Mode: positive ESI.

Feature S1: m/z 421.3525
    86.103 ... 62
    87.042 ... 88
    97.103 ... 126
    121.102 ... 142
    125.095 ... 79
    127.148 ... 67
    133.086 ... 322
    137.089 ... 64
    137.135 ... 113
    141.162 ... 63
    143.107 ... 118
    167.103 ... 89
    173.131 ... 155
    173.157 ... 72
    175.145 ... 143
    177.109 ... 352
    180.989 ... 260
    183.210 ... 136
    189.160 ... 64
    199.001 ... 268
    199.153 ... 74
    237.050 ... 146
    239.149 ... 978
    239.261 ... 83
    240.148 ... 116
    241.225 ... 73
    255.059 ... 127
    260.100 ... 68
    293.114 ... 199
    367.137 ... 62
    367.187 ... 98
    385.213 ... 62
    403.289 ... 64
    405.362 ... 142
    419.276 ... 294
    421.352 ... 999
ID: Best ion formula, uncertain: C23H49O6+. Retention 7.1 min.

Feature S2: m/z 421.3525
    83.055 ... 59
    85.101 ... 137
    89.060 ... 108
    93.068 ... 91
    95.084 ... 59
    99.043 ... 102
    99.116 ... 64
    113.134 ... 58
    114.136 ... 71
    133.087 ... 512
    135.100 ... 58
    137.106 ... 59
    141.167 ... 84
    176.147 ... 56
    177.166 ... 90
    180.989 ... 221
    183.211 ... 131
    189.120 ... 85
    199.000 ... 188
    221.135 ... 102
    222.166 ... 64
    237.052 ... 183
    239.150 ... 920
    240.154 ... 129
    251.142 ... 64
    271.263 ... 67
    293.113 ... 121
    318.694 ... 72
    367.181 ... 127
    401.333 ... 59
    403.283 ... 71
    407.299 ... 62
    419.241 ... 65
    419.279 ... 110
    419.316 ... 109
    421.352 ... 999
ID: C23H49O6+; most likely C23H48O6 as [M+H]+. No structure assigned. Retention 7.1 min.

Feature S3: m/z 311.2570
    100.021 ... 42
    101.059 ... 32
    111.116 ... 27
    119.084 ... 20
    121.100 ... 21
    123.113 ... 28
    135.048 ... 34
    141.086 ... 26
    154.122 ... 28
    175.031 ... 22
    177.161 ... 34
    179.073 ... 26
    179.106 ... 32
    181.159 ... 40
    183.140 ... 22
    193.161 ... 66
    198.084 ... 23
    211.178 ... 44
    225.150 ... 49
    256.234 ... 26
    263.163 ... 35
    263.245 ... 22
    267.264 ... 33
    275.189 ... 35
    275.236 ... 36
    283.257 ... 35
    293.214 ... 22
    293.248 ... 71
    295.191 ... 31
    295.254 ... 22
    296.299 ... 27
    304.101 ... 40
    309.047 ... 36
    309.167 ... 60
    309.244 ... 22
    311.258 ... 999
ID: Best ion formula, uncertain: C19H35O3+. Retention 7.2 min.

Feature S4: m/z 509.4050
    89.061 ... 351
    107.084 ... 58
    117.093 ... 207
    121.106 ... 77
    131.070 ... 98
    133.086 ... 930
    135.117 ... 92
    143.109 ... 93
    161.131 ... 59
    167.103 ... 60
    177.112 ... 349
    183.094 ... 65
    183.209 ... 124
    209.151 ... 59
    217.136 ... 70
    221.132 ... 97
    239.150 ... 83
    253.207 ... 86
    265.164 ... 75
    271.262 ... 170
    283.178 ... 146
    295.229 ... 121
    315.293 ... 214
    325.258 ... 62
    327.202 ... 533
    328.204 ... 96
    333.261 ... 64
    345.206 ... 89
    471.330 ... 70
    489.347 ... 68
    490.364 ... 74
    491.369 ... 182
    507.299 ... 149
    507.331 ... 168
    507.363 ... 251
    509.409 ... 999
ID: Best ion formula, uncertain: C27H57O8+. Class: Organooxygen compounds. (p = 0.82). Retention 7.2 min.
Annotated peaks: m/z 131.070 C6H11O3+; m/z 135.117 C10H15+; m/z 239.150 C10H23O6+; m/z 265.164 C12H25O6+; m/z 271.262 C17H35O2+; m/z 327.202 C14H31O8+; m/z 333.261 C18H37O5+; m/z 509.409 C27H57O8+ precursor
Possible structures for C27H56O8 [M+H]+ (probability): 0.07 CCCCCCCC(CCCCC)OCCOCCOCCOCCOCCOCCOCCO; 0.07 CC(C)CCCCCCCCCCOCCOCCOCCOCCOCCOCCOCCO; 0.06 CCCCCCCCCCCCCOCCOCCOCCOCCOCCOCCOCCO; 0.04 CCCCCCCCC(CCCC)OCCOCCOCCOCCOCCOCCOCCO; 0.04 CCCCCCCCCCCCC(COCCOCCOCCOCCOCCOCCO)OC; 0.72 something else

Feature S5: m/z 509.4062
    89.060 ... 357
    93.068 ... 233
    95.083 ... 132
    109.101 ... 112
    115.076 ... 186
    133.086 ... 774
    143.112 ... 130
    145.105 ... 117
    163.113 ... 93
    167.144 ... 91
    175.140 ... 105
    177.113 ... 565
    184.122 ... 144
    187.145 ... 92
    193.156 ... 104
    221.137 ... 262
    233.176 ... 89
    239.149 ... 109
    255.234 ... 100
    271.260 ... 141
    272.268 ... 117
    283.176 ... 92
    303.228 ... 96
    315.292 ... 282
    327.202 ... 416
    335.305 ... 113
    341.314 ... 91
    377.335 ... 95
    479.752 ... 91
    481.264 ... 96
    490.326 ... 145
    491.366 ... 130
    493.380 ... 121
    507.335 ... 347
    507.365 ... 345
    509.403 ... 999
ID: Best ion formula, uncertain: C27H57O8+. A better scan would help confirm this. (p = 0.80). Retention 7.2 min.
Annotated peaks: m/z 109.101 C8H13+; m/z 115.076 C6H11O2+; m/z 163.113 C11H15O+; m/z 167.144 C11H19O+; m/z 233.176 C12H25O4+; m/z 239.149 C10H23O6+; m/z 255.234 C16H31O2+; m/z 283.176 C12H27O7+; m/z 315.292 C19H39O3+; m/z 327.202 C14H31O8+; m/z 509.403 C27H57O8+ precursor
Possible structures for C27H56O8 [M+H]+ (probability): 0.04 CCCCCCCCCCCCCOCCOCCOCCOCCOCCOCCOCCO; 0.03 CCCCCCCC(CCCCC)OCCOCCOCCOCCOCCOCCOCCO; 0.03 CCCCCCCCCCCCC(COCCOCCOCCOCCOCCOCCO)OC; 0.03 CCCCCCCCC(CCCC)OCCOCCOCCOCCOCCOCCOCCO; 0.03 CC(C)CCCCCCCCCCOCCOCCOCCOCCOCCOCCOCCO; 0.84 something else

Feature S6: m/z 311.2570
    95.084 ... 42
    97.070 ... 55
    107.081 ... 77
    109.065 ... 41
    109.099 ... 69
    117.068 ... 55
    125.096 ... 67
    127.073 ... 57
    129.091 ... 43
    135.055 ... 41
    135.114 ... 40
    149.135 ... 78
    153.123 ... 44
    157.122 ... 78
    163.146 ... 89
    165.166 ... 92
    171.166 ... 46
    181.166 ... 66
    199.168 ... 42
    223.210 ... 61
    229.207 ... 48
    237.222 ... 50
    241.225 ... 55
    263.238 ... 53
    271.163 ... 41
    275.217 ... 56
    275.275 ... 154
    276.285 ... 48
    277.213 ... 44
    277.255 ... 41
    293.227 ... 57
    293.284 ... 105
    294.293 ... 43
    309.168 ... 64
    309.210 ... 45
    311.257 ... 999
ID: Best ion formula, uncertain: C19H35O3+. A better scan would help confirm this. Retention 7.2 min.

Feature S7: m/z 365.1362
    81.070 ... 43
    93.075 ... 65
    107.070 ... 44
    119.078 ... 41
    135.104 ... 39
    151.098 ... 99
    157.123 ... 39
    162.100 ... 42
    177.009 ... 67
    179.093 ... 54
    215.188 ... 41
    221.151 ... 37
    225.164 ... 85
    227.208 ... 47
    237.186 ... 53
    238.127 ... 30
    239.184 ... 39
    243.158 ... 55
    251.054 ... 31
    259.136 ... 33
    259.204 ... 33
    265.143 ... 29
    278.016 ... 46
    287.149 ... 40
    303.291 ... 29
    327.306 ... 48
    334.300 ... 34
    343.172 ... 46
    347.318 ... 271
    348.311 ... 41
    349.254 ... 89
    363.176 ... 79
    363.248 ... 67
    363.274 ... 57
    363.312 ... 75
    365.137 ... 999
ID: Small ions: 107.070 C4H11O3+, 81.070 C6H9+. No formula scored well. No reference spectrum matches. Retention 7.2 min.

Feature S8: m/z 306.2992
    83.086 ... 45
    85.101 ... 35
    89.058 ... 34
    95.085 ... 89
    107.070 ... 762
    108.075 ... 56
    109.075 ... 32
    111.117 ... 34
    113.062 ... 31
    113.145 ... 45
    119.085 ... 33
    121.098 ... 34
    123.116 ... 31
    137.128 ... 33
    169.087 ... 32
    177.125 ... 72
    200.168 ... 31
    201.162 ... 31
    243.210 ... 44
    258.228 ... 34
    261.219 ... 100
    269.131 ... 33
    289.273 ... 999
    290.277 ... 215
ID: Best ion formula, uncertain: C17H40NO3+. This ion alone may not settle the call. (p = 0.75). Retention 7.3 min.
Annotated peaks: m/z 83.086 C6H11+; m/z 95.085 C7H11+; m/z 107.070 C4H11O3+; m/z 289.273 C17H37O3+ (loss of NH3)

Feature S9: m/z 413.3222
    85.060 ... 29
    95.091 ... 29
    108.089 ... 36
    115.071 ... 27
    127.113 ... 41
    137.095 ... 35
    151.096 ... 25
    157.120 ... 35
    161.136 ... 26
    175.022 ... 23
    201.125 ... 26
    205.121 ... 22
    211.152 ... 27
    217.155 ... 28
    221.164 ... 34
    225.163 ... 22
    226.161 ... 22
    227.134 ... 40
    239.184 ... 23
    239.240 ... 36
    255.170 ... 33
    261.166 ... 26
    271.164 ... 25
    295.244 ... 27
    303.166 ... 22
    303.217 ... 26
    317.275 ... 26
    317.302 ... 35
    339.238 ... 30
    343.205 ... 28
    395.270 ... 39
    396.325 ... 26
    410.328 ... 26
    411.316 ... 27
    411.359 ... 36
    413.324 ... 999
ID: Best ion formula, uncertain: C22H46NaO5+. This ion alone may not settle the call. Retention 7.3 min.

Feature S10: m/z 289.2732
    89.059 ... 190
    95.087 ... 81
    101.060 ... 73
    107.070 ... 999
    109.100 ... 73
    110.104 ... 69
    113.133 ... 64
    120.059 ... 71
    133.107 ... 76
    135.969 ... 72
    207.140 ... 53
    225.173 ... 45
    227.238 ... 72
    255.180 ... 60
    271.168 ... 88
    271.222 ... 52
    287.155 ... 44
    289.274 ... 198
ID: C17H37O3+; most likely C17H36O3 as [M+H]+. No structure assigned. (p = 0.70). Retention 7.3 min.
Annotated peaks: m/z 101.060 C5H9O2+; m/z 107.070 C4H11O3+; m/z 113.133 C8H17+; m/z 227.238 C15H31O+ (loss of C2H6O2); m/z 289.274 C17H37O3+ precursor
Possible structures for C17H36O3 [M+H]+ (probability): 0.05 5-butoxyperoxytridecane, CCCCCCCCC(CCCC)OOOCCCC; 0.04 2-(2-tridecan-5-yloxyethoxy)ethanol, CCCCCCCCC(CCCC)OCCOCCO; 0.04 2-(2-tridecan-6-yloxyethoxy)ethanol, CCCCCCCC(CCCCC)OCCOCCO; 0.04 2-(2-tridecan-3-yloxyethoxy)ethanol, CCCCCCCCCCC(CC)OCCOCCO; 0.83 something else

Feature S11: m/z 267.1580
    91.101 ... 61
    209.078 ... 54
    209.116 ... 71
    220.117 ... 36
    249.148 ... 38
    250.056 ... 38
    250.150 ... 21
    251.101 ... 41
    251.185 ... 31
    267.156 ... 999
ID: Best ion formula, uncertain: C13H24NaO4+. A better scan would help confirm this. Retention 7.3 min.

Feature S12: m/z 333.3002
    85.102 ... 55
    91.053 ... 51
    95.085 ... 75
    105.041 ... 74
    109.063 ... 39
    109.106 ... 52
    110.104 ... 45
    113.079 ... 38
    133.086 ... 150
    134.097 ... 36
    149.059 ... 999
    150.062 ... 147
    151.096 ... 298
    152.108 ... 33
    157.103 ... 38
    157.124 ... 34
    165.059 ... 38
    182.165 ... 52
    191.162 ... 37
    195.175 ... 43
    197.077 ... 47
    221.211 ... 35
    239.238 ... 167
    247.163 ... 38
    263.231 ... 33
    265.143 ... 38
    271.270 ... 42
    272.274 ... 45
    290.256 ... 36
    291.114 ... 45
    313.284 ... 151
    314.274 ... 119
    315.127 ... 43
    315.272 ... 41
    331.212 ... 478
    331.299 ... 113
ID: Best ion formula, uncertain: C19H41O4+. A better scan would help confirm this. Retention 7.3 min.

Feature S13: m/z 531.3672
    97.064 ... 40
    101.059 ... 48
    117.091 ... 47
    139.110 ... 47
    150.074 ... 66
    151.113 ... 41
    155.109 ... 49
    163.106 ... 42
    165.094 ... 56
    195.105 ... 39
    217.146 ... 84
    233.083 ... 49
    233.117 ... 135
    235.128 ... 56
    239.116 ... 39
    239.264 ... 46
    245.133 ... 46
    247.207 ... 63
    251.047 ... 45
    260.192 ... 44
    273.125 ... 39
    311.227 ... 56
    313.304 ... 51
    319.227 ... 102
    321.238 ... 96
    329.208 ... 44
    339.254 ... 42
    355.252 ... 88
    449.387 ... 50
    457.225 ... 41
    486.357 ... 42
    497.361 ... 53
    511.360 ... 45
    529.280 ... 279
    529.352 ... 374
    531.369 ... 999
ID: Neutral losses: HF to 511.360. No formula scored well. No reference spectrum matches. Retention 7.4 min.

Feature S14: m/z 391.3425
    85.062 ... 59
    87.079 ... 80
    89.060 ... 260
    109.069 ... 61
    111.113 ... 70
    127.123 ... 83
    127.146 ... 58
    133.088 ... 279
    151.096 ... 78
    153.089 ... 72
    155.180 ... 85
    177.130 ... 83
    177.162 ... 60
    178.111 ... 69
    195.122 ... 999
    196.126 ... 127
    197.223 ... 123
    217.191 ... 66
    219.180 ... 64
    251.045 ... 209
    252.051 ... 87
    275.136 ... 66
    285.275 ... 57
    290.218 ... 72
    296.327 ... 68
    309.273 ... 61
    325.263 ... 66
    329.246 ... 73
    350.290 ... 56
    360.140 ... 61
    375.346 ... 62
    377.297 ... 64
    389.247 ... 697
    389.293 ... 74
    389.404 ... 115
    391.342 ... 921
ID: C22H47O5+; most likely C22H46O5 as [M+H]+. No structure assigned. Retention 7.6 min.

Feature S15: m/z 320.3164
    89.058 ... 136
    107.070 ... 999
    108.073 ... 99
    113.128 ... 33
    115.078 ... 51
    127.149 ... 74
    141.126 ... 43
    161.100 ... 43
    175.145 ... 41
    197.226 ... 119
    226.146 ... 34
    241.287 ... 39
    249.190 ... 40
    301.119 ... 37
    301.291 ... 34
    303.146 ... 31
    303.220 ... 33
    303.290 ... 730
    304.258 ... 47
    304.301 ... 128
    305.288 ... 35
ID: [M+NH4]+ of C18H38O3; a weak lead is 2-(2-tetradecoxyethoxy)ethanol, CCCCCCCCCCCCCCOCCOCCO or something close to it. A better scan would help confirm this. (p = 0.56). Retention 7.6 min.
Annotated peaks: m/z 107.070 C4H11O3+; m/z 127.149 C9H19+; m/z 141.126 C9H17O+; m/z 303.290 C18H39O3+ (loss of NH3)
Possible structures for C18H38O3 [M+NH4]+ (probability): 0.56 2-(2-tetradecoxyethoxy)ethanol, CCCCCCCCCCCCCCOCCOCCO; 0.44 something else

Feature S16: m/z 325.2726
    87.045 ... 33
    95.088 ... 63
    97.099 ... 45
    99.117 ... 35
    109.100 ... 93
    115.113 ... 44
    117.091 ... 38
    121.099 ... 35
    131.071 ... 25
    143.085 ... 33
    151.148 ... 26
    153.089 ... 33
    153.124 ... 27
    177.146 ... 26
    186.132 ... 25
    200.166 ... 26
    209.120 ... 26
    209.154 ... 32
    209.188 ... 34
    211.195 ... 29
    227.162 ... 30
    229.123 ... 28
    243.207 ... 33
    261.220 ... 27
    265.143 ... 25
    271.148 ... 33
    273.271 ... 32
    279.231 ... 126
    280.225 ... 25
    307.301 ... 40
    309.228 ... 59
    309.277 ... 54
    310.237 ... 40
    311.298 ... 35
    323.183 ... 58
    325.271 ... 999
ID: Best ion formula, uncertain: C20H37O3+. Retention 7.7 min.

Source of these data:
Organism listed for the study: Homo sapiens
MS platform: maXis
Preparation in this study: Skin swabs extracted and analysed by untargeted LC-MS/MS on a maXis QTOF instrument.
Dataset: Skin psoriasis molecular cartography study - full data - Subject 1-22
